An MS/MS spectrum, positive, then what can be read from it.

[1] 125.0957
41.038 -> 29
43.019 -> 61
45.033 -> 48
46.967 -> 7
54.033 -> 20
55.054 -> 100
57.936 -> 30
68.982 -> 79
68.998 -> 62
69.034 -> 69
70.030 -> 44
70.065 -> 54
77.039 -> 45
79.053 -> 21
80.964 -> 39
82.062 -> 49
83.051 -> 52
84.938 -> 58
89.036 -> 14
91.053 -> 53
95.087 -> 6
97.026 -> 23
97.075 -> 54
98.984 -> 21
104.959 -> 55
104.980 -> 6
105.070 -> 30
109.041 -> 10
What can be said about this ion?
Losses from the precursor: C2H6O to 79.053, C4H8 to 69.034. Small ions: 70.065 C4H8N+, 69.034 C4H5O+, 55.054 C4H7+, 54.033 C3H4N+, 45.033 C2H5O+, 43.019 C2H3O+, 41.038 C3H5+. Formula: undetermined. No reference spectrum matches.

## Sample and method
Organism: Homo sapiens
Acquired on: 6545 Q-TOF LC/MS
Study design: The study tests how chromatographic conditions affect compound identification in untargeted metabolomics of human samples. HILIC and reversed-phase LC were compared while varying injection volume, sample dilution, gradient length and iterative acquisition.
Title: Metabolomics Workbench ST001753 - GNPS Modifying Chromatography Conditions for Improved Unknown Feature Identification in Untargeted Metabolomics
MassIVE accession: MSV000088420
